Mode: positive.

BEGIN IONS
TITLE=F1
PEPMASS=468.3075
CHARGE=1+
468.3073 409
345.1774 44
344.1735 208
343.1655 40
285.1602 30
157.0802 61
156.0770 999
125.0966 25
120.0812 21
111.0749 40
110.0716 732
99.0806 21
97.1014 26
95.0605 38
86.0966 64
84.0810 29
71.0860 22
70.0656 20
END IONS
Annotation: Ion C24H42N3O6+, likely [M+H]+ of C24H41N3O6; structure open. This scan alone may not settle the call. RT = 3.0 min.
Peak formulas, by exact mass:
  468.3073 C24H42N3O6+ precursor
  156.0770 C6H10N3O2+
  110.0716 C5H8N3+
  86.0966 C5H12N+

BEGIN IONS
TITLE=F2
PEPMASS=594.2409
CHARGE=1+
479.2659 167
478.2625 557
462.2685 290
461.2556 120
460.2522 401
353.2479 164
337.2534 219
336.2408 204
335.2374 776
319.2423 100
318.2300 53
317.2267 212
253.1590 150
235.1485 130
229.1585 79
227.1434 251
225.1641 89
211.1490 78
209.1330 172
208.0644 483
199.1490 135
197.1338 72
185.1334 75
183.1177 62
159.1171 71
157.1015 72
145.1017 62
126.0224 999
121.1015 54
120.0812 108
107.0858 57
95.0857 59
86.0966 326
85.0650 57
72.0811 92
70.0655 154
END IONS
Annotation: Ion C26H44NO10S2+, likely [M+H]+ of C26H43NO10S2; structure open. Class: Steroids and steroid derivatives. RT = 3.0 min.
Peak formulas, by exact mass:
  353.2479 C24H33O2+
  337.2534 C24H33O+
  335.2374 C24H31O+
  319.2423 C24H31+
  317.2267 C24H29+
  253.1590 C18H21O+
  235.1485 C18H19+
  229.1585 C16H21O+
  227.1434 C16H19O+
  225.1641 C17H21+
  211.1490 C16H19+
  209.1330 C16H17+
  208.0644 C7H14NO4S+
  199.1490 C15H19+
  197.1338 C15H17+
  185.1334 C14H17+
  183.1177 C14H15+
  159.1171 C12H15+
  157.1015 C12H13+
  145.1017 C11H13+
  126.0224 C2H8NO3S+
  121.1015 C9H13+
  120.0812 C8H10N+
  107.0858 C8H11+
  95.0857 C7H11+
  86.0966 C5H12N+
  85.0650 C5H9O+
  72.0811 C4H10N+
  70.0655 C4H8N+

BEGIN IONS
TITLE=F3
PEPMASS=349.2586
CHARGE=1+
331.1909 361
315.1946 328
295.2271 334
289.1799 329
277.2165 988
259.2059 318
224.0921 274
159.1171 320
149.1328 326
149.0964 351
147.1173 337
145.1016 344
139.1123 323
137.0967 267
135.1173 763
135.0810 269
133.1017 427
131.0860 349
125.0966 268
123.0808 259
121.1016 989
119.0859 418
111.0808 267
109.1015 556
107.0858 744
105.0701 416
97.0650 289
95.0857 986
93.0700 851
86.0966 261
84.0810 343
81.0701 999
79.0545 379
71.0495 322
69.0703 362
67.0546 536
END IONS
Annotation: Precursor loses 3 H2O to 295.2271. Fragments with one fitting formula: 149.1328 C11H17+, 149.0964 C10H13O+, 147.1173 C11H15+, 145.1016 C11H13+, 139.1123 C9H15O+, 137.0967 C9H13O+, 135.1173 C10H15+, 135.0810 C9H11O+, 133.1017 C10H13+, 131.0860 C10H11+, 125.0966 C8H13O+, 123.0808 C8H11O+, 121.1016 C9H13+, 119.0859 C9H11+, 111.0808 C7H11O+, 109.1015 C8H13+, 107.0858 C8H11+, 105.0701 C8H9+, 97.0650 C6H9O+, 95.0857 C7H11+, 93.0700 C7H9+, 86.0966 C5H12N+, 84.0810 C5H10N+, 81.0701 C6H9+, 79.0545 C6H7+, 71.0495 C4H7O+, 69.0703 C5H9+, 67.0546 C5H7+. RT = 3.0 min

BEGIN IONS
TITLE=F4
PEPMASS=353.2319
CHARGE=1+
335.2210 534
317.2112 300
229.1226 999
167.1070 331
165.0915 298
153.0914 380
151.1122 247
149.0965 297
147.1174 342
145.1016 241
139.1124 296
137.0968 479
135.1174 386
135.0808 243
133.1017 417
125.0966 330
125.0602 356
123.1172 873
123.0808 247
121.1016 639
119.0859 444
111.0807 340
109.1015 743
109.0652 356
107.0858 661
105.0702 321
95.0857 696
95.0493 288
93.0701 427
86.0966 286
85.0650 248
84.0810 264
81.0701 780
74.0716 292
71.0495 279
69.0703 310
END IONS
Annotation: Precursor loses H2O to 335.2210, 2 H2O to 317.2112. Fragments with one fitting formula: 151.1122 C10H15O+, 149.0965 C10H13O+, 147.1174 C11H15+, 145.1016 C11H13+, 139.1124 C9H15O+, 137.0968 C9H13O+, 135.1174 C10H15+, 135.0808 C9H11O+, 133.1017 C10H13+, 125.0966 C8H13O+, 125.0602 C7H9O2+, 123.1172 C9H15+, 123.0808 C8H11O+, 121.1016 C9H13+, 119.0859 C9H11+, 111.0807 C7H11O+, 109.1015 C8H13+, 109.0652 C7H9O+, 107.0858 C8H11+, 105.0702 C8H9+, 95.0857 C7H11+, 95.0493 C6H7O+, 93.0701 C7H9+, 86.0966 C5H12N+, 85.0650 C5H9O+, 84.0810 C5H10N+, 81.0701 C6H9+, 74.0716 C2H8N3+, 71.0495 C4H7O+, 69.0703 C5H9+. RT = 3.0 min

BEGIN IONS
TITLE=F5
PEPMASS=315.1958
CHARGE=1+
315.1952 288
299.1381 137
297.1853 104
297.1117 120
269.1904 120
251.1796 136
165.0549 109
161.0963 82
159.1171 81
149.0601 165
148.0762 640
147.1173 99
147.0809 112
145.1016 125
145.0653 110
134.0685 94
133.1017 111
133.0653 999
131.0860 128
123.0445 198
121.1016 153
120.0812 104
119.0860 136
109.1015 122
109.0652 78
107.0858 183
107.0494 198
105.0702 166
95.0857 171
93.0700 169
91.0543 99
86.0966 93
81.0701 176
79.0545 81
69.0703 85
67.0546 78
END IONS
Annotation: Precursor loses H2O to 297.1853, CH2O2 to 269.1904, CH2O2 + H2O to 251.1796. Fragments with one fitting formula: 159.1171 C12H15+, 147.1173 C11H15+, 145.1016 C11H13+, 133.1017 C10H13+, 131.0860 C10H11+, 123.0445 C7H7O2+, 121.1016 C9H13+, 120.0812 C8H10N+, 119.0860 C9H11+, 109.1015 C8H13+, 109.0652 C7H9O+, 107.0858 C8H11+, 107.0494 C7H7O+, 105.0702 C8H9+, 95.0857 C7H11+, 93.0700 C7H9+, 91.0543 C7H7+, 86.0966 C5H12N+, 81.0701 C6H9+, 79.0545 C6H7+, 69.0703 C5H9+, 67.0546 C5H7+. RT = 3.0 min

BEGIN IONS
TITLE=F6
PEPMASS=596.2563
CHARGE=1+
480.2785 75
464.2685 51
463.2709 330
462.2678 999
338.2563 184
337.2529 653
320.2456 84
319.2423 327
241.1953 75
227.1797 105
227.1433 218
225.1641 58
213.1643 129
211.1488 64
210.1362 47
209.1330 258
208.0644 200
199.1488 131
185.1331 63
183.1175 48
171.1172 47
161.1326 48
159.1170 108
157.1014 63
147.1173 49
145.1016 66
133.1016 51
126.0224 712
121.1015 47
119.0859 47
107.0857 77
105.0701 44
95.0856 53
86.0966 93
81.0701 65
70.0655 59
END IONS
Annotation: The ion is C26H46NO10S2+. Class: Steroids and steroid derivatives. RT = 3.0 min.
Peak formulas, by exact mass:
  464.2685 C22H42NO7S+
  337.2529 C24H33O+
  319.2423 C24H31+
  241.1953 C18H25+
  227.1797 C17H23+
  227.1433 C16H19O+
  225.1641 C17H21+
  213.1643 C16H21+
  211.1488 C16H19+
  209.1330 C16H17+
  208.0644 C7H14NO4S+
  199.1488 C15H19+
  185.1331 C14H17+
  183.1175 C14H15+
  171.1172 C13H15+
  161.1326 C12H17+
  159.1170 C12H15+
  157.1014 C12H13+
  147.1173 C11H15+
  145.1016 C11H13+
  133.1016 C10H13+
  126.0224 C2H8NO3S+
  121.1015 C9H13+
  119.0859 C9H11+
  107.0857 C8H11+
  105.0701 C8H9+
  95.0856 C7H11+
  86.0966 C5H12N+
  81.0701 C6H9+
  70.0655 C4H8N+

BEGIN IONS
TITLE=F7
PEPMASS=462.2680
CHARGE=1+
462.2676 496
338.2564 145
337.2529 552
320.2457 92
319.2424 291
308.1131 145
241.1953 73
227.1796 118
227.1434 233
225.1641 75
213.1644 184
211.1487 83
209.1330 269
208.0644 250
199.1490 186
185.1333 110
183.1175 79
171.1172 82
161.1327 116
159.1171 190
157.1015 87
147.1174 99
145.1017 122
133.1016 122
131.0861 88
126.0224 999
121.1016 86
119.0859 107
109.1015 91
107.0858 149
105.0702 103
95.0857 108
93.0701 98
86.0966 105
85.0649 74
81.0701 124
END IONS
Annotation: Best ion formula, uncertain: C26H40NO4S+. RT = 3.1 min.
Peak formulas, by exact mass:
  462.2676 C26H40NO4S+ precursor
  337.2529 C24H33O+
  319.2424 C24H31+
  241.1953 C18H25+
  227.1796 C17H23+
  227.1434 C16H19O+
  225.1641 C17H21+
  213.1644 C16H21+
  211.1487 C16H19+
  209.1330 C16H17+
  208.0644 C7H14NO4S+
  199.1490 C15H19+
  185.1333 C14H17+
  183.1175 C14H15+
  171.1172 C13H15+
  161.1327 C12H17+
  159.1171 C12H15+
  157.1015 C12H13+
  147.1174 C11H15+
  145.1017 C11H13+
  133.1016 C10H13+
  131.0861 C10H11+
  126.0224 C2H8NO3S+
  121.1016 C9H13+
  119.0859 C9H11+
  109.1015 C8H13+
  107.0858 C8H11+
  105.0702 C8H9+
  95.0857 C7H11+
  93.0701 C7H9+
  86.0966 C5H12N+
  85.0649 C5H9O+
  81.0701 C6H9+

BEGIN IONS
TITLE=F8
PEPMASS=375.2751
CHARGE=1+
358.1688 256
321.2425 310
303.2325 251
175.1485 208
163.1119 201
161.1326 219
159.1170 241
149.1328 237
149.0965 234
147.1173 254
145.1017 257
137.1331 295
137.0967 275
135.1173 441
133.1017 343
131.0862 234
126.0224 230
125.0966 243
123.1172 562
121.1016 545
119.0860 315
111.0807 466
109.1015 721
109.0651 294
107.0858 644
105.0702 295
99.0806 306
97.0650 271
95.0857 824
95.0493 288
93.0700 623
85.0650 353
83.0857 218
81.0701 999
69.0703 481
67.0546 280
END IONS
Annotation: Fragments with one fitting formula: 163.1119 C11H15O+, 161.1326 C12H17+, 159.1170 C12H15+, 149.1328 C11H17+, 149.0965 C10H13O+, 147.1173 C11H15+, 145.1017 C11H13+, 137.1331 C10H17+, 137.0967 C9H13O+, 135.1173 C10H15+, 133.1017 C10H13+, 131.0862 C10H11+, 125.0966 C8H13O+, 123.1172 C9H15+, 121.1016 C9H13+, 119.0860 C9H11+, 111.0807 C7H11O+, 109.1015 C8H13+, 109.0651 C7H9O+, 107.0858 C8H11+, 105.0702 C8H9+, 99.0806 C6H11O+, 97.0650 C6H9O+, 95.0857 C7H11+, 95.0493 C6H7O+, 93.0700 C7H9+, 85.0650 C5H9O+, 83.0857 C6H11+, 81.0701 C6H9+, 69.0703 C5H9+, 67.0546 C5H7+. RT = 3.1 min

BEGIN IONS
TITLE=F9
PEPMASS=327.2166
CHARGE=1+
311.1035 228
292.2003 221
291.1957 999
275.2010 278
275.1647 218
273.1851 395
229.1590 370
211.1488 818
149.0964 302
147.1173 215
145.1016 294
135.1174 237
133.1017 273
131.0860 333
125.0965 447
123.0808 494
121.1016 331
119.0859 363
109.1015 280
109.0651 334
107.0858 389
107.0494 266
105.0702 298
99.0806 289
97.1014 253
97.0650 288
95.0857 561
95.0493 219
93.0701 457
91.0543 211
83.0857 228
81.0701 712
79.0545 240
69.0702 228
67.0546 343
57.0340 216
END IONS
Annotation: Ion C18H31O5+, likely [M+H]+ of C18H30O5; structure open. RT = 3.1 min.
Peak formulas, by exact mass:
  291.1957 C18H27O3+
  275.1647 C17H23O3+
  273.1851 C18H25O2+
  229.1590 C16H21O+
  211.1488 C16H19+
  149.0964 C10H13O+
  147.1173 C11H15+
  145.1016 C11H13+
  135.1174 C10H15+
  133.1017 C10H13+
  131.0860 C10H11+
  125.0965 C8H13O+
  123.0808 C8H11O+
  121.1016 C9H13+
  119.0859 C9H11+
  109.1015 C8H13+
  109.0651 C7H9O+
  107.0858 C8H11+
  107.0494 C7H7O+
  105.0702 C8H9+
  99.0806 C6H11O+
  97.1014 C7H13+
  97.0650 C6H9O+
  95.0857 C7H11+
  95.0493 C6H7O+
  93.0701 C7H9+
  91.0543 C7H7+
  83.0857 C6H11+
  81.0701 C6H9+
  79.0545 C6H7+
  69.0702 C5H9+
  67.0546 C5H7+
  57.0340 C3H5O+

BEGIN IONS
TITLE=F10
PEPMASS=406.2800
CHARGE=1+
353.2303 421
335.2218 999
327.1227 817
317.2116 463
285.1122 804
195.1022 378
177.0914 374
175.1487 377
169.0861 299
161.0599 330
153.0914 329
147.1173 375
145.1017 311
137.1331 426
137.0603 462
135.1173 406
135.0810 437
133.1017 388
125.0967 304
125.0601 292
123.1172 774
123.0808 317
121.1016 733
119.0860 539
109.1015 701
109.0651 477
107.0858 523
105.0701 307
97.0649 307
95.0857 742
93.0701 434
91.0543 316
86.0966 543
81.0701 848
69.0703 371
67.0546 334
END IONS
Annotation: Best ion formula, uncertain: C20H40NO7+. This scan alone may not settle the call. RT = 3.1 min.
Peak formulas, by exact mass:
  335.2218 C20H31O4+
  317.2116 C20H29O3+
  195.1022 C11H15O3+
  177.0914 C11H13O2+
  175.1487 C13H19+
  169.0861 C9H13O3+
  161.0599 C10H9O2+
  153.0914 C9H13O2+
  147.1173 C11H15+
  145.1017 C11H13+
  137.1331 C10H17+
  137.0603 C8H9O2+
  135.1173 C10H15+
  135.0810 C9H11O+
  133.1017 C10H13+
  125.0967 C8H13O+
  125.0601 C7H9O2+
  123.1172 C9H15+
  123.0808 C8H11O+
  121.1016 C9H13+
  119.0860 C9H11+
  109.1015 C8H13+
  109.0651 C7H9O+
  107.0858 C8H11+
  105.0701 C8H9+
  97.0649 C6H9O+
  95.0857 C7H11+
  93.0701 C7H9+
  91.0543 C7H7+
  81.0701 C6H9+
  69.0703 C5H9+
  67.0546 C5H7+

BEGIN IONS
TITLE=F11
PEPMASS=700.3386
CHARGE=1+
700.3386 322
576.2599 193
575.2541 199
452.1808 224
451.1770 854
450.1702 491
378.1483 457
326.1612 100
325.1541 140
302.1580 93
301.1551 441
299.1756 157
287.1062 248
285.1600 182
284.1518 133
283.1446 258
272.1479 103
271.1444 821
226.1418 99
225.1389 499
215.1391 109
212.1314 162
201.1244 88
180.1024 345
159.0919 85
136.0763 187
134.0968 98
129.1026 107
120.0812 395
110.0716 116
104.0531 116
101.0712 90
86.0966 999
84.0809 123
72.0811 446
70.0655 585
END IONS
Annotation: Fragments with one fitting formula: 159.0919 C10H11N2+, 136.0763 C8H10NO+, 134.0968 C9H12N+, 129.1026 C6H13N2O+, 120.0812 C8H10N+, 110.0716 C5H8N3+, 101.0712 C4H9N2O+, 86.0966 C5H12N+, 84.0809 C5H10N+, 72.0811 C4H10N+, 70.0655 C4H8N+. RT = 3.1 min

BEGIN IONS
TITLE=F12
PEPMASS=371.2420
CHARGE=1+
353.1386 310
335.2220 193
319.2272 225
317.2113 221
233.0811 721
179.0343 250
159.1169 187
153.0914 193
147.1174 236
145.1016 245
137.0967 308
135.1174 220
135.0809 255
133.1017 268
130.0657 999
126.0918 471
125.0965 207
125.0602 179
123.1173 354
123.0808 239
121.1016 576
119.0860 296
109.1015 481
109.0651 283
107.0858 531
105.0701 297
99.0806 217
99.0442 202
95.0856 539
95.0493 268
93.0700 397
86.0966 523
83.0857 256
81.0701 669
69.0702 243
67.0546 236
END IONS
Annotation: Precursor loses 2 H2O to 335.2220, 3 H2O to 317.2113. Fragments with one fitting formula: 159.1169 C12H15+, 147.1174 C11H15+, 145.1016 C11H13+, 137.0967 C9H13O+, 135.1174 C10H15+, 135.0809 C9H11O+, 133.1017 C10H13+, 130.0657 C9H8N+, 126.0918 C7H12NO+, 125.0965 C8H13O+, 125.0602 C7H9O2+, 123.1173 C9H15+, 123.0808 C8H11O+, 121.1016 C9H13+, 119.0860 C9H11+, 109.1015 C8H13+, 109.0651 C7H9O+, 107.0858 C8H11+, 105.0701 C8H9+, 99.0806 C6H11O+, 99.0442 C5H7O2+, 95.0856 C7H11+, 95.0493 C6H7O+, 93.0700 C7H9+, 86.0966 C5H12N+, 83.0857 C6H11+, 81.0701 C6H9+, 69.0702 C5H9+, 67.0546 C5H7+. RT = 3.1 min

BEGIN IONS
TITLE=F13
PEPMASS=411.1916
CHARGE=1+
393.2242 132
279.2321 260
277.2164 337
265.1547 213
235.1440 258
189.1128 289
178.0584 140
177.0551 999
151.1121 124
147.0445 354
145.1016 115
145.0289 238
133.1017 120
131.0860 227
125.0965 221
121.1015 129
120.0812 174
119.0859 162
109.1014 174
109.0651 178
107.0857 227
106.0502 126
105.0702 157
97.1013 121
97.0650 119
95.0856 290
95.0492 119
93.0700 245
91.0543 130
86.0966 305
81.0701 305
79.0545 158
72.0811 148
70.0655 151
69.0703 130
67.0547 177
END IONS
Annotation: [M+H]+ of C23H26N2O5; best candidate, uncertain: COc1cc(C=CC(=O)NCCCCNC(=O)C=Cc2ccc(O)cc2)ccc1O. This scan alone may not settle the call. RT = 3.1 min.
Chance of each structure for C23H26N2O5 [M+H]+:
  COc1cc(C=CC(=O)NCCCCNC(=O)C=Cc2ccc(O)cc2)ccc1O 0.62
  Coumaroyl feruloylputrescine, COc1cc(C=CC(=O)N(CCCCN)C(=O)C=Cc2ccc(O)cc2)ccc1O 0.03
  something else 0.35
Peak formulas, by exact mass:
  265.1547 C14H21N2O3+
  235.1440 C13H19N2O2+
  189.1128 C9H17O4+
  177.0551 C10H9O3+
  151.1121 C10H15O+
  147.0445 C9H7O2+
  145.1016 C11H13+
  145.0289 C9H5O2+
  133.1017 C10H13+
  131.0860 C10H11+
  125.0965 C8H13O+
  121.1015 C9H13+
  120.0812 C8H10N+
  119.0859 C9H11+
  109.1014 C8H13+
  109.0651 C7H9O+
  107.0857 C8H11+
  106.0502 C3H8NO3+
  105.0702 C8H9+
  97.1013 C7H13+
  97.0650 C6H9O+
  95.0856 C7H11+
  95.0492 C6H7O+
  93.0700 C7H9+
  91.0543 C7H7+
  86.0966 C5H12N+
  81.0701 C6H9+
  79.0545 C6H7+
  72.0811 C4H10N+
  70.0655 C4H8N+
  69.0703 C5H9+
  67.0547 C5H7+

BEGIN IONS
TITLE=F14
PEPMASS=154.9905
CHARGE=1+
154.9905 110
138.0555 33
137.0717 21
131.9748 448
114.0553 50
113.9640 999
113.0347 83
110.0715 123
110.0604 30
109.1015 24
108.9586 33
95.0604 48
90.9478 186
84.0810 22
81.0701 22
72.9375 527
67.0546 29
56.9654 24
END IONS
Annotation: Reads as inorganic or metal-containing ion. RT = 3.1 min

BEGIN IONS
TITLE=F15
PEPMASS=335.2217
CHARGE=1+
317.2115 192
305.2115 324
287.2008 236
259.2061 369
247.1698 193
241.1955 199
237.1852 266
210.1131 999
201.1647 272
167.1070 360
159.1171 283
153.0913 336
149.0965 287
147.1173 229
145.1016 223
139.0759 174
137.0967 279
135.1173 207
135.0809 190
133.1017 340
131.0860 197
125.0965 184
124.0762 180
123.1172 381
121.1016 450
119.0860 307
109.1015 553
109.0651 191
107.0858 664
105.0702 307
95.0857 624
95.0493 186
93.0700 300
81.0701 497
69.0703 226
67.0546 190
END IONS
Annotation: The ion is C20H31O4+. RT = 3.2 min.
Peak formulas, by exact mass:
  317.2115 C20H29O3+
  305.2115 C19H29O3+
  287.2008 C19H27O2+
  259.2061 C18H27O+
  247.1698 C16H23O2+
  241.1955 C18H25+
  237.1852 C15H25O2+
  201.1647 C15H21+
  167.1070 C10H15O2+
  159.1171 C12H15+
  153.0913 C9H13O2+
  149.0965 C10H13O+
  147.1173 C11H15+
  145.1016 C11H13+
  139.0759 C8H11O2+
  137.0967 C9H13O+
  135.1173 C10H15+
  135.0809 C9H11O+
  133.1017 C10H13+
  131.0860 C10H11+
  125.0965 C8H13O+
  123.1172 C9H15+
  121.1016 C9H13+
  119.0860 C9H11+
  109.1015 C8H13+
  109.0651 C7H9O+
  107.0858 C8H11+
  105.0702 C8H9+
  95.0857 C7H11+
  95.0493 C6H7O+
  93.0700 C7H9+
  81.0701 C6H9+
  69.0703 C5H9+
  67.0546 C5H7+

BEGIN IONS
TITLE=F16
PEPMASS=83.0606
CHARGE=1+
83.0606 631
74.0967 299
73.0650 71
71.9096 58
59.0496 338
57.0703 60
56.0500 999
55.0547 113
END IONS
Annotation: [M+H]+ of C4H6N2; best candidate, uncertain: Fomepizole, Cc1cn[nH]c1. RT = 3.2 min.
Chance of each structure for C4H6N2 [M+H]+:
  Fomepizole, Cc1cn[nH]c1 0.63
  4-methylimidazole, Cc1cnc[nH]1 0.06
  something else 0.31
Peak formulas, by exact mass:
  83.0606 C4H7N2+ precursor
  56.0500 C3H6N+

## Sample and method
Organism: Mus musculus
Instrument: Q-Exactive
Preparation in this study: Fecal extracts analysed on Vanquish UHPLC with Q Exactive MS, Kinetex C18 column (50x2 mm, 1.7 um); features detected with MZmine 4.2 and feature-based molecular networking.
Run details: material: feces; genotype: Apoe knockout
Title: ApoEKO IHC mousegut
MassIVE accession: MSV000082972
